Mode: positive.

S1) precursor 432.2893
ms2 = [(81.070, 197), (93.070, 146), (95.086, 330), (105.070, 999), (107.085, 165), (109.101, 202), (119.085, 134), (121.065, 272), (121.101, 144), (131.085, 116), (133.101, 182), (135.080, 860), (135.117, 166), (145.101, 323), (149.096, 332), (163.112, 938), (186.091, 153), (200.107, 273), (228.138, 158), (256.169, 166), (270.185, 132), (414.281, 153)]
Ion formula probably C29H38NO2+. Estimated probability 0.84. RT = 6.9 min.
Peak assignments: 270.185 = C18H24NO+; 256.169 = C17H22NO+; 228.138 = C15H18NO+; 200.107 = C13H14NO+; 186.091 = C12H12NO+; 163.112 = C11H15O+; 149.096 = C10H13O+; 145.101 = C11H13+; 135.080 = C9H11O+; 131.085 = C10H11+; 121.065 = C8H9O+; 119.085 = C9H11+; 109.101 = C8H13+; 107.085 = C8H11+; 105.070 = C8H9+; 95.086 = C7H11+; 93.070 = C7H9+; 81.070 = C6H9+

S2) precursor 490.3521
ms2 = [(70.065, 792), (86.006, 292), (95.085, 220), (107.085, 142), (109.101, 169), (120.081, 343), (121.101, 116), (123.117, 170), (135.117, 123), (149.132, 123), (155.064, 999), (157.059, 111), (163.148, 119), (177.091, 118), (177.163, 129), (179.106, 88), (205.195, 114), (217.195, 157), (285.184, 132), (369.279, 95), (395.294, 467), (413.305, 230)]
Ion formula probably C29H48NO5+. Estimated probability 0.60. RT = 6.5 min.
Peak assignments: 413.305 = C27H41O3+ loss of C2H7NO2; 395.294 = C27H39O2+ loss of C2H9NO3; 369.279 = C25H37O2+; 285.184 = C19H25O2+; 217.195 = C16H25+; 205.195 = C15H25+; 179.106 = C11H15O2+; 177.163 = C13H21+; 177.091 = C11H13O2+; 163.148 = C12H19+; 149.132 = C11H17+; 120.081 = C8H10N+; 109.101 = C8H13+; 107.085 = C8H11+; 95.085 = C7H11+; 70.065 = C4H8N+

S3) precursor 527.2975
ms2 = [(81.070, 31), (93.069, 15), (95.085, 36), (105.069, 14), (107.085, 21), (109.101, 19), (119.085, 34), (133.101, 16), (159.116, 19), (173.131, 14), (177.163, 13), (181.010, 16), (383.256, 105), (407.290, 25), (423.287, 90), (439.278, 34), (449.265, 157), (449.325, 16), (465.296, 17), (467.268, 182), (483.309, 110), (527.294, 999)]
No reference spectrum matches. Formula: undetermined. Mass differences fit CO2 to 483.309. By mass alone: 159.116 C12H15+, 109.101 C8H13+, 107.085 C8H11+, 105.069 C8H9+, 95.085 C7H11+, 93.069 C7H9+, 81.070 C6H9+. RT = 7.2 min

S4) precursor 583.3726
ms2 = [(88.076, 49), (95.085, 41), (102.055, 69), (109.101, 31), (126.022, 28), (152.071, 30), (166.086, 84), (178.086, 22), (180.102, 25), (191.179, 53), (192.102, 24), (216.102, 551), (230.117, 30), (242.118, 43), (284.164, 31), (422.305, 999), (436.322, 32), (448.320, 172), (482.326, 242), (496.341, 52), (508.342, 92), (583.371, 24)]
Ion formula probably C34H51N2O6+. This ion alone may not settle the call. Estimated probability 0.65. RT = 6.3 min.
Peak assignments: 583.371 = C34H51N2O6+ (precursor); 508.342 = C32H46NO4+ loss of C2H5NO2; 496.341 = C31H46NO4+ loss of C3H5NO2; 482.326 = C30H44NO4+; 448.320 = C30H42NO2+; 422.305 = C28H40NO2+; 242.118 = C15H16NO2+; 216.102 = C13H14NO2+; 191.179 = C14H23+; 166.086 = C9H12NO2+; 102.055 = C4H8NO2+; 95.085 = C7H11+; 88.076 = C4H10NO+

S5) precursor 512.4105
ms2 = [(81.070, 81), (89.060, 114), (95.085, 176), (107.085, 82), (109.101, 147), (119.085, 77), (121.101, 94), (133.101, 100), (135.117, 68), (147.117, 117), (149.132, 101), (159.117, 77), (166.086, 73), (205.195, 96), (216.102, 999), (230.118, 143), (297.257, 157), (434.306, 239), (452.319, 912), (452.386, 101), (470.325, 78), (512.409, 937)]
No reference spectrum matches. Formula: undetermined. By mass alone: 166.086 C9H12NO2+, 159.117 C12H15+, 149.132 C11H17+, 147.117 C11H15+, 119.085 C9H11+, 109.101 C8H13+, 107.085 C8H11+, 95.085 C7H11+, 89.060 C4H9O2+, 81.070 C6H9+. RT = 7.1 min

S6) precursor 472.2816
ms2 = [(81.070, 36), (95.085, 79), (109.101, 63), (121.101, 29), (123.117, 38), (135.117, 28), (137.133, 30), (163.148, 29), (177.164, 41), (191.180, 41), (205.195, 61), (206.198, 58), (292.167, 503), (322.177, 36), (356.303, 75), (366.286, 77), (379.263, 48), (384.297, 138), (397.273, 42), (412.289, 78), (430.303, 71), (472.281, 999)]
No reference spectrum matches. Formula: undetermined. By mass alone: 163.148 C12H19+, 137.133 C10H17+, 109.101 C8H13+, 95.085 C7H11+, 81.070 C6H9+. RT = 6.9 min

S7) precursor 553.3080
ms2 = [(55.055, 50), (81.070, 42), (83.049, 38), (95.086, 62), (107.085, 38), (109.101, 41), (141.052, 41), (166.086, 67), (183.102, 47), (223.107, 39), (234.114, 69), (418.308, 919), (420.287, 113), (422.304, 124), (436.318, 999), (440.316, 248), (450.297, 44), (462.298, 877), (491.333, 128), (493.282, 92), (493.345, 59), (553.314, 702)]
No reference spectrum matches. Formula: undetermined. By mass alone: 166.086 C9H12NO2+, 95.086 C7H11+. RT = 7.2 min

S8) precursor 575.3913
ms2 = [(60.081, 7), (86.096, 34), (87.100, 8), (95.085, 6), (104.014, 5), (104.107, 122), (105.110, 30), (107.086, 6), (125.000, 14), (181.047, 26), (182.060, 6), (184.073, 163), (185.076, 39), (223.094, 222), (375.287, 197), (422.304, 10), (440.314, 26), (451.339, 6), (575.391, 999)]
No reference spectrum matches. Formula: undetermined. By mass alone: 104.107 C5H14NO+, 86.096 C5H12N+. Possible markers: 104.107 (choline). RT = 6.2 min

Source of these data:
Source given for the study: environmental samples
Mass spectrometer: Q Exactive
Study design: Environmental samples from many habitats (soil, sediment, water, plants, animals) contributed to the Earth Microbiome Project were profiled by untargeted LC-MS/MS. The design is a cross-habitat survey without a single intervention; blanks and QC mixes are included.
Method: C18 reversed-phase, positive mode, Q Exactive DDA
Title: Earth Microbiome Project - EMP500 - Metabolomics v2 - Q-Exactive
